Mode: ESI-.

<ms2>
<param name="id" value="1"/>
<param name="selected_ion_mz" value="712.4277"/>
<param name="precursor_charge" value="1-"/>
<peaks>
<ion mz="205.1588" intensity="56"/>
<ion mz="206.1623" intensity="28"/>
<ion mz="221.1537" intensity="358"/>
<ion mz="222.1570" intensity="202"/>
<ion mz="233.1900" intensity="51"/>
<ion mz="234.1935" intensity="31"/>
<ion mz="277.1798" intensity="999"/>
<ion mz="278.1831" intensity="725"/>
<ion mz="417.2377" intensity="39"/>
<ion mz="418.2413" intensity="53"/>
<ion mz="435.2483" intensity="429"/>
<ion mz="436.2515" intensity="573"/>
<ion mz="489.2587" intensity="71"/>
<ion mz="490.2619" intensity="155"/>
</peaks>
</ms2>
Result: Likely formula C40H60N2O9 ([M-H]-, ion C40H59N2O9-). The selected precursor is its M+1 isotope peak. Estimated probability 0.82. Retention 10.8 min. Collision energy 35.

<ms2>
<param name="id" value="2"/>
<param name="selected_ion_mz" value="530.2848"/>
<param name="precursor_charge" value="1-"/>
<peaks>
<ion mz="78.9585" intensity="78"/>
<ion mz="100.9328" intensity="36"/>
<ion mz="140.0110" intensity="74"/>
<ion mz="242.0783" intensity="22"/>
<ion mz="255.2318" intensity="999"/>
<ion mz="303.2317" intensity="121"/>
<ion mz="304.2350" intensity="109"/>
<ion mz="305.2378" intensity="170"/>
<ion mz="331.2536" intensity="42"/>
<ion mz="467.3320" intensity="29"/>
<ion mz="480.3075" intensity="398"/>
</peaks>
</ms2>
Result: Tentative composition C30H41O8-. The selected precursor is its M+1 isotope peak. Estimated probability 0.79. Retention 10.9 min. Collision energy 35.

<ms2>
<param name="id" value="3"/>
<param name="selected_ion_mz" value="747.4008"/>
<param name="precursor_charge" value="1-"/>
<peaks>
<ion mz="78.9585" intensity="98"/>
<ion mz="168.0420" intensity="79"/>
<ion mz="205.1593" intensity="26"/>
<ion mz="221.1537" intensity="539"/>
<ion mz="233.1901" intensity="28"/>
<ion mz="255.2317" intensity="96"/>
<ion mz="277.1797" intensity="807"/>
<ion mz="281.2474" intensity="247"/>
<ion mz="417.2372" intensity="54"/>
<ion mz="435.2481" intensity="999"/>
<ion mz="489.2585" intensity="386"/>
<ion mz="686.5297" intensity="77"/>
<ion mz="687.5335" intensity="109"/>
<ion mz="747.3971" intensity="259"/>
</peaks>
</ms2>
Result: Likely formula C40H60N2O9 ([M+Cl]-, ion C40H60ClN2O9-). Likely class: Carboxylic acids and derivatives. This ion alone may not settle the call. Estimated probability 0.82. Retention 10.9 min. Collision energy 35.
Peak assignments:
- 747.3971 C40H60ClN2O9- (precursor)
- 417.2372 C23H33N2O5-
- 281.2474 C18H33O2-
- 277.1797 C17H25O3-
- 255.2317 C16H31O2-
- 221.1537 C14H21O2-
- 168.0420 C5H11ClNO3-
- 78.9585 CClO2-

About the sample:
Organism: Homo sapiens
MS platform: Thermo Fusion Tribrid Orbitrap
Study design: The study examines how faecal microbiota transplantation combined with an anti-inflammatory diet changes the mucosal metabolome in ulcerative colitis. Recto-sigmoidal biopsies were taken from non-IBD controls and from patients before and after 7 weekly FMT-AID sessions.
Material: colon biopsy
Treatment: none (non-IBD control)
Clinical group: non-IBD control
Sample metadata: factor: Control; sample source: Biopsy
Project: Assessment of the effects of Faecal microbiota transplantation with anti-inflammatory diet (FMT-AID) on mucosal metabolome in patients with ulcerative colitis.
